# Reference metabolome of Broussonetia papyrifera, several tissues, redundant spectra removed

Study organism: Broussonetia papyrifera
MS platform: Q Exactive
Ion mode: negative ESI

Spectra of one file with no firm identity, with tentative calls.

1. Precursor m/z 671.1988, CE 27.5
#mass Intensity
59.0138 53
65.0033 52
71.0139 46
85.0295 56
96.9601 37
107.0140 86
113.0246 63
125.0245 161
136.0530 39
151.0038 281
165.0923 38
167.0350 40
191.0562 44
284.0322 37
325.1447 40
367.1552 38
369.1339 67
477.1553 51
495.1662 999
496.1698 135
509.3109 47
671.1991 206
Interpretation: Ion C33H35O15-, likely [M-H]- of C33H36O15; structure open. (p = 0.84).
Peak assignments: 59.0138 C2H3O2-; 65.0033 C4HO-; 71.0139 C3H3O2-; 85.0295 C4H5O2-; 113.0246 C5H5O3-; 125.0245 C6H5O3-; 167.0350 C8H7O4-; 191.0562 C7H11O6-; 325.1447 C20H21O4-; 495.1662 C27H27O9-; 671.1991 C33H35O15- (precursor)

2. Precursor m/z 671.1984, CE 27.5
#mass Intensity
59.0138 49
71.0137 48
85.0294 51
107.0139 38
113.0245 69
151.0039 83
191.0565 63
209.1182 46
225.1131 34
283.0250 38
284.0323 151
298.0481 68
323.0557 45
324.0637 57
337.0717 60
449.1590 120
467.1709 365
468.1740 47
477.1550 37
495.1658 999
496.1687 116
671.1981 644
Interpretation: Best ion formula, uncertain: C33H35O15-.

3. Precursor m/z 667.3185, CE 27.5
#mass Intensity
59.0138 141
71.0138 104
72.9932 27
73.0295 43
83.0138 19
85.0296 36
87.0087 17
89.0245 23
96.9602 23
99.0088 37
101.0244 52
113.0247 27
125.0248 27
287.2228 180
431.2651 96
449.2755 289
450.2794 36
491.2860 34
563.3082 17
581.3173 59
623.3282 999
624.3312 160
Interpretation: Ion C30H51O16-, likely [M-H]- of C30H52O16; structure open.

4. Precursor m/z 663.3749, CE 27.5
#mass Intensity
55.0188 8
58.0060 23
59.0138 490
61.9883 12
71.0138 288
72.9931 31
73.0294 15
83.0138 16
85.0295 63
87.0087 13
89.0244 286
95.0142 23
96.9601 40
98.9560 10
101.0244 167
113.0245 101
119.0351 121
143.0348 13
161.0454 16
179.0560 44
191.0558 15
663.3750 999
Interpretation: Tentatively Medicagenic acid 3-O-beta-D-glucoside, CC1(C)CCC2(C(=O)O)CCC3(C)C(=CCC4C5(C)CC(O)C(OC6OC(CO)C(O)C(O)C6O)C(C)(C(=O)O)C5CCC43C)C2C1 or a related isomer (C36H56O11, [M-H]-). (p = 0.62).
Peak assignments: 59.0138 C2H3O2-; 71.0138 C3H3O2-; 72.9931 C2HO3-; 85.0295 C4H5O2-; 89.0244 C3H5O3-; 95.0142 C5H3O2-; 101.0244 C4H5O3-; 113.0245 C5H5O3-; 119.0351 C4H7O4-; 179.0560 C6H11O6-; 663.3750 C36H55O11- (precursor)

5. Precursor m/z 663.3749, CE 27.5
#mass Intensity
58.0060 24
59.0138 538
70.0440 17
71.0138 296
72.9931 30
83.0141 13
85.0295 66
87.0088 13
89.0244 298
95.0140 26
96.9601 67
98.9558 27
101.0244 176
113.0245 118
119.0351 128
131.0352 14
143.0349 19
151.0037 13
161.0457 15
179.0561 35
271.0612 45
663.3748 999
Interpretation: Tentatively Medicagenic acid 3-O-beta-D-glucoside, CC1(C)CCC2(C(=O)O)CCC3(C)C(=CCC4C5(C)CC(O)C(OC6OC(CO)C(O)C(O)C6O)C(C)(C(=O)O)C5CCC43C)C2C1 or a related isomer (C36H56O11, [M-H]-). (p = 0.62).
Peak assignments: 59.0138 C2H3O2-; 71.0138 C3H3O2-; 72.9931 C2HO3-; 85.0295 C4H5O2-; 89.0244 C3H5O3-; 95.0140 C5H3O2-; 101.0244 C4H5O3-; 113.0245 C5H5O3-; 119.0351 C4H7O4-; 179.0561 C6H11O6-; 271.0612 C15H11O5-; 663.3748 C36H55O11- (precursor)

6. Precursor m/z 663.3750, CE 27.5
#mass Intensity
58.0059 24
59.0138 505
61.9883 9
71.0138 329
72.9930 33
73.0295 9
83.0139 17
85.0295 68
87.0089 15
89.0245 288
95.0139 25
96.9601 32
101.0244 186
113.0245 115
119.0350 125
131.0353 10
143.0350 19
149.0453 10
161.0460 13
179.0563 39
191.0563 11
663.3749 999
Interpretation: Tentatively Medicagenic acid 3-O-beta-D-glucoside, CC1(C)CCC2(C(=O)O)CCC3(C)C(=CCC4C5(C)CC(O)C(OC6OC(CO)C(O)C(O)C6O)C(C)(C(=O)O)C5CCC43C)C2C1 or a related isomer (C36H56O11, [M-H]-). (p = 0.62).
Peak assignments: 59.0138 C2H3O2-; 71.0138 C3H3O2-; 72.9930 C2HO3-; 85.0295 C4H5O2-; 89.0245 C3H5O3-; 95.0139 C5H3O2-; 101.0244 C4H5O3-; 113.0245 C5H5O3-; 119.0350 C4H7O4-; 179.0563 C6H11O6-; 663.3749 C36H55O11- (precursor)

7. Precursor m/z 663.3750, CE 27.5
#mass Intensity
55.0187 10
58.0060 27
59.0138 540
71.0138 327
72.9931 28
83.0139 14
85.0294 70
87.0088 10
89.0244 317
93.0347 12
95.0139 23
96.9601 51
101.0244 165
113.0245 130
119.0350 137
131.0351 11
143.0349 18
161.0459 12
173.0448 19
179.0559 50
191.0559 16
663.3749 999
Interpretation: Tentatively Medicagenic acid 3-O-beta-D-glucoside, CC1(C)CCC2(C(=O)O)CCC3(C)C(=CCC4C5(C)CC(O)C(OC6OC(CO)C(O)C(O)C6O)C(C)(C(=O)O)C5CCC43C)C2C1 or a related isomer (C36H56O11, [M-H]-). (p = 0.62).
Peak assignments: 59.0138 C2H3O2-; 71.0138 C3H3O2-; 72.9931 C2HO3-; 85.0294 C4H5O2-; 89.0244 C3H5O3-; 95.0139 C5H3O2-; 101.0244 C4H5O3-; 113.0245 C5H5O3-; 119.0350 C4H7O4-; 179.0559 C6H11O6-; 663.3749 C36H55O11- (precursor)

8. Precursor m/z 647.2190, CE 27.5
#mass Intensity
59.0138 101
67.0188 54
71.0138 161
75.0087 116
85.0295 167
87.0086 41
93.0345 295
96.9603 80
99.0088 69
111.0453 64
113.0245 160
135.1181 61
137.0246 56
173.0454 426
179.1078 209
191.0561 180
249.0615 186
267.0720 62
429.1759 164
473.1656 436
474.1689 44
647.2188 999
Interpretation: Ion C28H39O17-, likely [M-H]- of C28H40O17; structure open. (p = 0.83).
Peak assignments: 59.0138 C2H3O2-; 67.0188 C4H3O-; 71.0138 C3H3O2-; 75.0087 C2H3O3-; 85.0295 C4H5O2-; 87.0086 C3H3O3-; 93.0345 C6H5O-; 99.0088 C4H3O3-; 111.0453 C6H7O2-; 113.0245 C5H5O3-; 135.1181 C10H15-; 137.0246 C7H5O3-; 173.0454 C7H9O5-; 179.1078 C11H15O2-; 191.0561 C7H11O6-; 249.0615 C9H13O8-; 647.2188 C28H39O17- (precursor)

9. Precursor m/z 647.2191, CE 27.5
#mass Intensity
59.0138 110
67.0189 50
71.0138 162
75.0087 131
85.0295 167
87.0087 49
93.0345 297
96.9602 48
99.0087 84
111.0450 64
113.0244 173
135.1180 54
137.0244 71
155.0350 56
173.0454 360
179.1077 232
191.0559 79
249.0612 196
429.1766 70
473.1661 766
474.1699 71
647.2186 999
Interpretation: The ion is C28H39O17-. (p = 0.95).
Peak assignments: 59.0138 C2H3O2-; 67.0189 C4H3O-; 71.0138 C3H3O2-; 75.0087 C2H3O3-; 85.0295 C4H5O2-; 87.0087 C3H3O3-; 93.0345 C6H5O-; 99.0087 C4H3O3-; 111.0450 C6H7O2-; 113.0244 C5H5O3-; 135.1180 C10H15-; 137.0244 C7H5O3-; 155.0350 C7H7O4-; 173.0454 C7H9O5-; 179.1077 C11H15O2-; 191.0559 C7H11O6-; 647.2186 C28H39O17- (precursor)

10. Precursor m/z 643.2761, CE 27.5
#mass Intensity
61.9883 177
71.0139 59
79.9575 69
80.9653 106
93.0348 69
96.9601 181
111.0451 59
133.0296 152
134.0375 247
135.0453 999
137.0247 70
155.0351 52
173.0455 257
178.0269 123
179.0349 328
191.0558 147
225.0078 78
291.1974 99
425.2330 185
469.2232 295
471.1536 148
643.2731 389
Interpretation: Fragments with one fitting formula: 111.0451 C6H7O2-, 93.0348 C6H5O-, 71.0139 C3H3O2-. No formula scored well. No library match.

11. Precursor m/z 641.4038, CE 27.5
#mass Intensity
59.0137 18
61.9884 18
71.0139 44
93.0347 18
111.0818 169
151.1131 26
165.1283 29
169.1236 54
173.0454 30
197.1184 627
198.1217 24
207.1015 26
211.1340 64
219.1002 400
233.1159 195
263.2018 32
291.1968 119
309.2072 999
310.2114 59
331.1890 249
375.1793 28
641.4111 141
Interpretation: Fragments with one fitting formula: 169.1236 C10H17O2-, 111.0818 C7H11O-. No formula scored well. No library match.

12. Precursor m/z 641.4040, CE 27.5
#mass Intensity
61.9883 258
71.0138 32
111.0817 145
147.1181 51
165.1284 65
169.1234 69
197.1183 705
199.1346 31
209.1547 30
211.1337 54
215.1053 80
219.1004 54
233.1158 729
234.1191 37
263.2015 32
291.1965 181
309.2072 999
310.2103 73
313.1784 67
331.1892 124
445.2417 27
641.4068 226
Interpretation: Fragments with one fitting formula: 147.1181 C11H15-, 111.0817 C7H11O-. No formula scored well. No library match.

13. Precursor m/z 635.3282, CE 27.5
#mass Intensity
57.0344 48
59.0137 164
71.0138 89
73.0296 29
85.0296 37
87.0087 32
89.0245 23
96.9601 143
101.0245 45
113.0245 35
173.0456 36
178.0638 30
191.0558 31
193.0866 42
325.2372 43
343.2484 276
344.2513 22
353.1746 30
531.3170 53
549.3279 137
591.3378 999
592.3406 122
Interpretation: Fragments with one fitting formula: 71.0138 C3H3O2-, 59.0137 C2H3O2-. No formula scored well. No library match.

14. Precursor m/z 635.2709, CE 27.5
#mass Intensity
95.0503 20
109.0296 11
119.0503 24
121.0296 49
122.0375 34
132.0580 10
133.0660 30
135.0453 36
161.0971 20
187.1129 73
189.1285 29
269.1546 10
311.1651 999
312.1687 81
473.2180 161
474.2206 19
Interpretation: Ion C32H43O13-, likely [M-H]- of C32H44O13; structure open.

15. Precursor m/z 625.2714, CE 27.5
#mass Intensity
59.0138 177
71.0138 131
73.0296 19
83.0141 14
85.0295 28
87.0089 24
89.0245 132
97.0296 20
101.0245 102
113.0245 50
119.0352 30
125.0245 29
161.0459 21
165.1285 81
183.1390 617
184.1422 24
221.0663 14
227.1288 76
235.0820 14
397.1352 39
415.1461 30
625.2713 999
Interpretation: Best ion formula, uncertain: C27H45O16-.
Peak assignments: 59.0138 C2H3O2-; 71.0138 C3H3O2-; 85.0295 C4H5O2-; 89.0245 C3H5O3-; 101.0245 C4H5O3-; 113.0245 C5H5O3-; 119.0352 C4H7O4-; 125.0245 C6H5O3-; 165.1285 C11H17O-; 183.1390 C11H19O2-; 227.1288 C12H19O4-; 397.1352 C15H25O12-; 415.1461 C15H27O13-; 625.2713 C27H45O16- (precursor)

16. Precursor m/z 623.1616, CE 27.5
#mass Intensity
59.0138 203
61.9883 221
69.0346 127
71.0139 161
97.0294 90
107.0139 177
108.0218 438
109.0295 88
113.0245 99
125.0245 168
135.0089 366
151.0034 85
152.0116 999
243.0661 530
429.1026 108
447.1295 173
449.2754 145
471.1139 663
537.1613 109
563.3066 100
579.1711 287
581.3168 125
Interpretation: Neutral losses: C6H8O6 to 447.1295. Fragments with one fitting formula: 125.0245 C6H5O3-, 113.0245 C5H5O3-, 109.0295 C6H5O2-, 97.0294 C5H5O2-, 71.0139 C3H3O2-, 69.0346 C4H5O-, 59.0138 C2H3O2-. No formula scored well. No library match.

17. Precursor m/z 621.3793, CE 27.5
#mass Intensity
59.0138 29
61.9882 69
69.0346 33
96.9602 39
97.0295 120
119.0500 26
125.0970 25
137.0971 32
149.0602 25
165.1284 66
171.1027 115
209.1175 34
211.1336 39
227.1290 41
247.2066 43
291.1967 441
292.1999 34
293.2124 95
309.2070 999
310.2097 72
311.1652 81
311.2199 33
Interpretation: Fragments with one fitting formula: 171.1027 C9H15O3-, 97.0295 C5H5O2-. No formula scored well. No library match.

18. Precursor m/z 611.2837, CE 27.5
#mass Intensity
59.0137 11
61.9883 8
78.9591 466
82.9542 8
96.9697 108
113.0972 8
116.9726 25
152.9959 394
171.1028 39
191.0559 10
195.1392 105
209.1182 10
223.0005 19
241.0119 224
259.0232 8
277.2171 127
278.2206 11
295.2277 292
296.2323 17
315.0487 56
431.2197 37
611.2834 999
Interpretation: Probably PI 18:1, C27H49O13P, as [M-H]-. (p = 0.72).
Peak assignments: 78.9591 O3P-; 96.9697 H2O4P-; 152.9959 C3H6O5P-; 171.1028 C9H15O3-; 195.1392 C12H19O2-; 241.0119 C6H10O8P-; 315.0487 C9H16O10P-; 611.2834 C27H48O13P- (precursor)

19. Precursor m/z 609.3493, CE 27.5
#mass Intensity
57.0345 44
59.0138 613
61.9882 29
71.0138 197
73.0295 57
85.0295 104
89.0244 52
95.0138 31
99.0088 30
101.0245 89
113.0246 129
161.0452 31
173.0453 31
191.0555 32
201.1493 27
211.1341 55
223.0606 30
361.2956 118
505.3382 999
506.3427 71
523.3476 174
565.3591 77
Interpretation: Ion C29H53O13-, likely [M-H]- of C29H54O13; structure open. (p = 0.86).
Peak assignments: 57.0345 C3H5O-; 59.0138 C2H3O2-; 71.0138 C3H3O2-; 73.0295 C3H5O2-; 85.0295 C4H5O2-; 89.0244 C3H5O3-; 101.0245 C4H5O3-; 113.0246 C5H5O3-; 211.1341 C12H19O3-; 505.3382 C26H49O9-

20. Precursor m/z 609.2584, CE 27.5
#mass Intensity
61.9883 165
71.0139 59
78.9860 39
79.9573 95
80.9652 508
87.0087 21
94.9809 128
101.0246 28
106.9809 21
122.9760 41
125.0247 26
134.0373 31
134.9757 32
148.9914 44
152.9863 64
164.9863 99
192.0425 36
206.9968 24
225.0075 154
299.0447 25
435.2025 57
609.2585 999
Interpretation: Fragments with one fitting formula: 125.0247 C6H5O3-, 101.0246 C4H5O3-, 71.0139 C3H3O2-. No formula scored well. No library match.

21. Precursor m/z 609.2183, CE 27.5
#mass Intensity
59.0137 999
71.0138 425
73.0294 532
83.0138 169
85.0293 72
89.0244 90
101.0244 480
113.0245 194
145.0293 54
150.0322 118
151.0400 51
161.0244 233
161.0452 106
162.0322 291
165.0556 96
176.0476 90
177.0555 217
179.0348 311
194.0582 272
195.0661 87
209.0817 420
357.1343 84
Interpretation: Ion C29H37O14-, likely [M-H]- of C29H38O14; structure open. (p = 0.77).
Peak assignments: 59.0137 C2H3O2-; 71.0138 C3H3O2-; 73.0294 C3H5O2-; 83.0138 C4H3O2-; 85.0293 C4H5O2-; 89.0244 C3H5O3-; 101.0244 C4H5O3-; 113.0245 C5H5O3-; 145.0293 C9H5O2-; 150.0322 C8H6O3-•; 151.0400 C8H7O3-; 161.0244 C9H5O3-; 161.0452 C6H9O5-; 162.0322 C9H6O3-•; 165.0556 C9H9O3-; 177.0555 C10H9O3-; 179.0348 C9H7O4-; 194.0582 C10H10O4-•; 195.0661 C10H11O4-; 209.0817 C11H13O4-; 357.1343 C20H21O6-

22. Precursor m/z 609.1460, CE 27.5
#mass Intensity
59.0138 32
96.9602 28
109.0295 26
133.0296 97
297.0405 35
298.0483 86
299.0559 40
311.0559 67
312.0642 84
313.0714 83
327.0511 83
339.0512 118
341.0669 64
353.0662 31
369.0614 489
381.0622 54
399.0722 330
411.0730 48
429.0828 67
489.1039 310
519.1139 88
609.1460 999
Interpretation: The ion is C27H29O16-. (p = 1.00).
Peak assignments: 59.0138 C2H3O2-; 109.0295 C6H5O2-; 133.0296 C8H5O2-; 297.0405 C16H9O6-; 298.0483 C16H10O6-•; 312.0642 C17H12O6-•; 327.0511 C17H11O7-; 339.0512 C18H11O7-; 341.0669 C18H13O7-; 381.0622 C20H13O8-; 399.0722 C20H15O9-; 411.0730 C21H15O9-; 429.0828 C21H17O10-; 489.1039 C23H21O12-; 609.1460 C27H29O16- (precursor)
